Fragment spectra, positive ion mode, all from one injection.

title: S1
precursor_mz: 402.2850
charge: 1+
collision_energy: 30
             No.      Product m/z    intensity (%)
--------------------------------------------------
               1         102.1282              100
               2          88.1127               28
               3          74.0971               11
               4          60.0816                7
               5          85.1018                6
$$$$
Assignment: Tentative composition C21H40NO6+. Elutes at 30.5 min.
Peak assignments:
102.1282 = C6H16N+
88.1127 = C5H14N+
85.1018 = C6H13+
74.0971 = C4H12N+
60.0816 = C3H10N+

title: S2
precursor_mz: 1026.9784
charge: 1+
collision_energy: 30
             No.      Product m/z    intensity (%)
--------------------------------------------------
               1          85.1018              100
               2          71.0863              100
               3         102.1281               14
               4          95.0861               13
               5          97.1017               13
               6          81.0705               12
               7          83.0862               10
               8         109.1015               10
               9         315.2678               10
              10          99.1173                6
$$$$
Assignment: Tentative composition C67H128NO5+. Another ion of the same compound would help confirm this. Elutes at 30.3 min.
Peak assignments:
315.2678 = C22H35O+
109.1015 = C8H13+
102.1281 = C6H16N+
99.1173 = C7H15+
97.1017 = C7H13+
95.0861 = C7H11+
85.1018 = C6H13+
83.0862 = C6H11+
81.0705 = C6H9+
71.0863 = C5H11+

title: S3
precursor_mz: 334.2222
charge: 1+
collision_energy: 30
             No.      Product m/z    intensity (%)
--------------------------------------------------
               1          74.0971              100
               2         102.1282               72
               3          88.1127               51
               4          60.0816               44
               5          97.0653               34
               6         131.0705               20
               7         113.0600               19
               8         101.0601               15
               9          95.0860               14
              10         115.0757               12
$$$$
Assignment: Tentative composition C16H32NO6+. The spectrum may be mixed. Elutes at 31.0 min.
Peak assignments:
131.0705 = C6H11O3+
115.0757 = C6H11O2+
113.0600 = C6H9O2+
101.0601 = C5H9O2+
97.0653 = C6H9O+
95.0860 = C7H11+

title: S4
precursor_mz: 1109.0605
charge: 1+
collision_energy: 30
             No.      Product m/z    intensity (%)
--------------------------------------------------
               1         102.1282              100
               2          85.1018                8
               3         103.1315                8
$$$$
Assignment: Low-mass fragments fit 102.1282 C6H16N+, 85.1018 C6H13+. No confident formula. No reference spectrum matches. Elutes at 29.9 min.

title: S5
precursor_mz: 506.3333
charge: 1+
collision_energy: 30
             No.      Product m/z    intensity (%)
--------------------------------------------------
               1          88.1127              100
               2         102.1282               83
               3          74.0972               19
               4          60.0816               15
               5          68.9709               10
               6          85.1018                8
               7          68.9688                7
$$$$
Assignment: Low-mass fragments fit 102.1282 C6H16N+, 88.1127 C5H14N+, 85.1018 C6H13+. Tentative formulas, best first: C25H48NO9+ (49% of fragment height). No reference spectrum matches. Elutes at 30.0 min.

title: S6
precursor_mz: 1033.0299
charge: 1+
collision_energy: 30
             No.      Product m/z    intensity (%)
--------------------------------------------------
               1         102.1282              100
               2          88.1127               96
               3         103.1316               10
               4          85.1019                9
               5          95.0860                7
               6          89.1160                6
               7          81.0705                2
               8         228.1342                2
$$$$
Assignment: Low-mass fragments fit 102.1282 C6H16N+, 95.0860 C7H11+, 88.1127 C5H14N+, 85.1019 C6H13+. No confident formula. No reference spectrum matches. Elutes at 30.4 min.

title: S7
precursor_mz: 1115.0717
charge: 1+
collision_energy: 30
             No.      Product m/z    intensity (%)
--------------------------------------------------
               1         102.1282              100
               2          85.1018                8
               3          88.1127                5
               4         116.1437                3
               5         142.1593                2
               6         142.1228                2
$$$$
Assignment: Low-mass fragments fit 102.1282 C6H16N+, 85.1018 C6H13+. No confident formula. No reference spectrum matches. Elutes at 30.0 min.

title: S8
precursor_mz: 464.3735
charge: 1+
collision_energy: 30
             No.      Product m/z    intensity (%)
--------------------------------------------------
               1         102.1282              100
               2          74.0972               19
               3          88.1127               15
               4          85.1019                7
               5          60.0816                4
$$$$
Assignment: Tentative formulas, best first: C28H50NO4+ (91% of fragment height). Assuming C28H50NO4+: main product ions: 102.1282 C6H16N+, 88.1127 C5H14N+, 85.1019 C6H13+, 74.0972 C4H12N+, 60.0816 C3H10N+. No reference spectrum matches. Elutes at 30.4 min.

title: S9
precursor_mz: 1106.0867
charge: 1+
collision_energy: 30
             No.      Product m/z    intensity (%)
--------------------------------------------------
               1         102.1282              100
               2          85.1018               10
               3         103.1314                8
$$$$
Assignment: Tentative composition C71H142NO6+. What was isolated is the M+1 isotope of that ion. Elutes at 30.9 min.

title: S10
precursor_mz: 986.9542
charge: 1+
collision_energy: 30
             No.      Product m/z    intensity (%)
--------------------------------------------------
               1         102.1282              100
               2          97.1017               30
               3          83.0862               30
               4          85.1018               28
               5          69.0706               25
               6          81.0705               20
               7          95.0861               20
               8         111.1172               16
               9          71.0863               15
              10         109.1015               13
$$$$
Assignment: Low-mass fragments fit 111.1172 C8H15+, 109.1015 C8H13+, 102.1282 C6H16N+, 97.1017 C7H13+, 95.0861 C7H11+, 85.1018 C6H13+, 83.0862 C6H11+, 81.0705 C6H9+. No confident formula. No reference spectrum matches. Elutes at 29.9 min.

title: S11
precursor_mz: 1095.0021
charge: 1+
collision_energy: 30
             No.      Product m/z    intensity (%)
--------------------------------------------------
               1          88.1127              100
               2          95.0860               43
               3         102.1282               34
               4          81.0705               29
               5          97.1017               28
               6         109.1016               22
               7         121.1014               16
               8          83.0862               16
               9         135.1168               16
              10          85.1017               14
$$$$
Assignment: Low-mass fragments fit 135.1168 C10H15+, 121.1014 C9H13+, 109.1016 C8H13+, 102.1282 C6H16N+, 97.1017 C7H13+, 95.0860 C7H11+, 88.1127 C5H14N+, 85.1017 C6H13+, 83.0862 C6H11+, 81.0705 C6H9+. No confident formula. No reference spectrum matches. Elutes at 30.0 min.

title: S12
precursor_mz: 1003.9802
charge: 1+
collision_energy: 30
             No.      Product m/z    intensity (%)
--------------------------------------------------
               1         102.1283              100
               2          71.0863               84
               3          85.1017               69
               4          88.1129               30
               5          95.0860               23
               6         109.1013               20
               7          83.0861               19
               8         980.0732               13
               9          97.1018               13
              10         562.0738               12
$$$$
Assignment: Low-mass fragments fit 109.1013 C8H13+, 102.1283 C6H16N+, 97.1018 C7H13+, 95.0860 C7H11+, 85.1017 C6H13+, 83.0861 C6H11+. No confident formula. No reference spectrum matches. Elutes at 30.6 min.

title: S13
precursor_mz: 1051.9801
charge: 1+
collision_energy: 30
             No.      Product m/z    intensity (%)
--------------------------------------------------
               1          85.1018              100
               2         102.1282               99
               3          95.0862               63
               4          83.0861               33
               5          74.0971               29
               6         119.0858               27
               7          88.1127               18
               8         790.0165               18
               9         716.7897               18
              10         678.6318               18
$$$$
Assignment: Low-mass fragments fit 119.0858 C9H11+, 102.1282 C6H16N+, 95.0862 C7H11+, 88.1127 C5H14N+, 85.1018 C6H13+, 83.0861 C6H11+, 74.0971 C4H12N+. No confident formula. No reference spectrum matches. Elutes at 30.0 min.

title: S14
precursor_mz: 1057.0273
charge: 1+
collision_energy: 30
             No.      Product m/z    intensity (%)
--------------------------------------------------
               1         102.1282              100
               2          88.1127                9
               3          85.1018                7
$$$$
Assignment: Low-mass fragments fit 102.1282 C6H16N+, 88.1127 C5H14N+, 85.1018 C6H13+. No confident formula. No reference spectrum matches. Elutes at 29.9 min.

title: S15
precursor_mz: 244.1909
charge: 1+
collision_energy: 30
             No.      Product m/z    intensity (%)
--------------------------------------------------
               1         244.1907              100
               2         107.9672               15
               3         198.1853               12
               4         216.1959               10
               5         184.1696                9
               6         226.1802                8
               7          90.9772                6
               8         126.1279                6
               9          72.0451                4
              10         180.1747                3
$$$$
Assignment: The ion is C13H26NO3+. Elutes at 29.9 min.
Peak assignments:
244.1907 = precursor
226.1802 = C13H24NO2+ (H2O lost)
216.1959 = C12H26NO2+ (CO lost)
198.1853 = C12H24NO+ (CH2O2 lost)
184.1696 = C11H22NO+ (C2H4O2 lost)
180.1747 = C12H22N+ (CH2O2 + H2O lost)
126.1279 = C8H16N+
72.0451 = C3H6NO+

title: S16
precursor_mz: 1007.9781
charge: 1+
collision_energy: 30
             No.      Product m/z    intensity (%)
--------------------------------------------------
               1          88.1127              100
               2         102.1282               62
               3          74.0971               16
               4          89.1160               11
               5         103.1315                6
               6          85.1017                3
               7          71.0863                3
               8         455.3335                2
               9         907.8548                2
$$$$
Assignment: Low-mass fragments fit 102.1282 C6H16N+, 88.1127 C5H14N+, 74.0971 C4H12N+. No confident formula. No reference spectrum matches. Elutes at 30.0 min.

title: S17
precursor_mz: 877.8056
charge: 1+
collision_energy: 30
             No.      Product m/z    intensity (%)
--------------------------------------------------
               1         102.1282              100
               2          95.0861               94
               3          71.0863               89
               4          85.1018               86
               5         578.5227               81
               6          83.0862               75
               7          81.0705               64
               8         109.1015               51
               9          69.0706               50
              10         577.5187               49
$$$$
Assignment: The ion is C55H106NO6+. What was isolated is the M+1 isotope of that ion. Elutes at 30.1 min.

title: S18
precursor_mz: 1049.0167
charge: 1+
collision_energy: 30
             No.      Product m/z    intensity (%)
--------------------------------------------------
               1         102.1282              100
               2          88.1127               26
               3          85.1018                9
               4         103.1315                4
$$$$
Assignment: Tentative composition C67H134NO6+. Elutes at 30.4 min.
Peak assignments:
85.1018 = C6H13+

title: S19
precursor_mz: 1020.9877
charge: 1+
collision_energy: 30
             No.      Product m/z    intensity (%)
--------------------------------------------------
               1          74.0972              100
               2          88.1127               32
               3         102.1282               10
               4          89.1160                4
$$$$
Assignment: Low-mass fragments fit 102.1282 C6H16N+, 88.1127 C5H14N+, 74.0972 C4H12N+. No confident formula. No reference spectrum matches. Elutes at 30.2 min.

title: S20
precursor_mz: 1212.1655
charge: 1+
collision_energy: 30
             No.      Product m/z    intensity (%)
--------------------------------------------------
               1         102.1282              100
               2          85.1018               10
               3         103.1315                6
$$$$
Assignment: Low-mass fragments fit 102.1282 C6H16N+, 85.1018 C6H13+. No confident formula. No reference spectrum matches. Elutes at 30.8 min.

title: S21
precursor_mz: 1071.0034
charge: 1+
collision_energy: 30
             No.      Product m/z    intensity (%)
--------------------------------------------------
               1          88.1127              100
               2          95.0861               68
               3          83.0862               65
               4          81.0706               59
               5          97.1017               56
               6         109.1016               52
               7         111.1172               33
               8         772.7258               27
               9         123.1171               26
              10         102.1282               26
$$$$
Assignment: Tentative composition C69H132NO6+. Elutes at 30.1 min.
Peak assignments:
123.1171 = C9H15+
111.1172 = C8H15+
109.1016 = C8H13+
97.1017 = C7H13+
95.0861 = C7H11+
83.0862 = C6H11+
81.0706 = C6H9+

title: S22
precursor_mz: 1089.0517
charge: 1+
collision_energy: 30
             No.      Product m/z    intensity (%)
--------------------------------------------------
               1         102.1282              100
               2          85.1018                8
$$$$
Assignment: Tentative composition C70H138NO6+. Elutes at 30.2 min.
Peak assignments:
85.1018 = C6H13+

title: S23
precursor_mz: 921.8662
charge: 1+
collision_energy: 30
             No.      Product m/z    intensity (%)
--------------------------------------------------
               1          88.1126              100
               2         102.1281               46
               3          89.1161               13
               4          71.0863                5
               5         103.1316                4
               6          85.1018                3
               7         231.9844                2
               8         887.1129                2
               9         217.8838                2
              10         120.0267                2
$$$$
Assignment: Tentative composition C58H114NO6+. What was isolated is the M+1 isotope of that ion. Elutes at 30.9 min.

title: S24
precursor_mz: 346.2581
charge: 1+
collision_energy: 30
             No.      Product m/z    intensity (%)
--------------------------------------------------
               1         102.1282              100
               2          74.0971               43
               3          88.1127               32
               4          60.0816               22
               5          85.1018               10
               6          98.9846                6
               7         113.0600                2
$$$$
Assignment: Tentative composition C18H36NO5+. Elutes at 30.0 min.
Peak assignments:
102.1282 = C6H16N+
88.1127 = C5H14N+
85.1018 = C6H13+
74.0971 = C4H12N+
60.0816 = C3H10N+

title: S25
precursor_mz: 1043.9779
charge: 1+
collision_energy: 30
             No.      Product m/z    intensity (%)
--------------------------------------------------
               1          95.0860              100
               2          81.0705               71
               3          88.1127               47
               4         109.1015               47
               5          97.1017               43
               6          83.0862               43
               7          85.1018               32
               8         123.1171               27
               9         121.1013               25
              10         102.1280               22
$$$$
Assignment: Tentative composition C67H128NO6+. What was isolated is the M+1 isotope of that ion. Elutes at 30.0 min.

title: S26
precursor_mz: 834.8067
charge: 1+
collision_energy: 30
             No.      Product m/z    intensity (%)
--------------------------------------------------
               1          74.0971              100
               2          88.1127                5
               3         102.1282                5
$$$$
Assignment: Low-mass fragments fit 88.1127 C5H14N+, 74.0971 C4H12N+. No confident formula. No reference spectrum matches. Elutes at 30.0 min.

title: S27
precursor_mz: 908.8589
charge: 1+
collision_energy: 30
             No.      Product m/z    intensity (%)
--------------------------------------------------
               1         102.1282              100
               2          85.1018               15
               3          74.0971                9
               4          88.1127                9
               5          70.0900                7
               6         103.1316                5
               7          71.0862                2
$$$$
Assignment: Tentative composition C57H114NO6+. Elutes at 31.0 min.
Peak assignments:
85.1018 = C6H13+

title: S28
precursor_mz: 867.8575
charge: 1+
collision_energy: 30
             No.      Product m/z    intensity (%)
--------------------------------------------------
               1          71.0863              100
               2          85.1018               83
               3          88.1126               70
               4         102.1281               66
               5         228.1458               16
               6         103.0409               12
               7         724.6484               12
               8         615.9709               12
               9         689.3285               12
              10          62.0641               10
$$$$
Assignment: Low-mass fragments fit 102.1281 C6H16N+, 88.1126 C5H14N+, 85.1018 C6H13+, 71.0863 C5H11+. No confident formula. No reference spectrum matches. Elutes at 30.0 min.

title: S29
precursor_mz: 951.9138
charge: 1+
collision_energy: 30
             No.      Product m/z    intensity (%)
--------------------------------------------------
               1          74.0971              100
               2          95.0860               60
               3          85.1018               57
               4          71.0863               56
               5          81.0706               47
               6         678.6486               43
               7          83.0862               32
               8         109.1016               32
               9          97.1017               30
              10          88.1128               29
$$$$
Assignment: Tentative composition C60H120NO6+. What was isolated is the M+1 isotope of that ion. Elutes at 30.1 min.

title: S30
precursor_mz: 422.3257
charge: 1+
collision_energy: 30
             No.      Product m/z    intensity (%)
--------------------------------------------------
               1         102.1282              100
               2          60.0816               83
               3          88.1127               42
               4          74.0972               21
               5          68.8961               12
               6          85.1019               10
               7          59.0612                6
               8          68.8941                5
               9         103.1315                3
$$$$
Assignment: Tentative composition C25H44NO4+. The spectrum may be mixed. Elutes at 30.6 min.
Peak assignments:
102.1282 = C6H16N+
88.1127 = C5H14N+
85.1019 = C6H13+
74.0972 = C4H12N+
60.0816 = C3H10N+

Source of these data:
Species: Homo sapiens
Mass spectrometer: Thermo Q Exactive Orbitrap
Sample metadata: extract: methanol/MTBE/water lipid extraction (upper MTBE phase); material: pancreatic cancer cells; strain: MiaPaCa-2; chromatography: Reversed phase; Cadenza CD-C18 HPLC column (3.0 μm) 2.0 mm i.d. x 150 mm length (Imtakt, CD025)
Data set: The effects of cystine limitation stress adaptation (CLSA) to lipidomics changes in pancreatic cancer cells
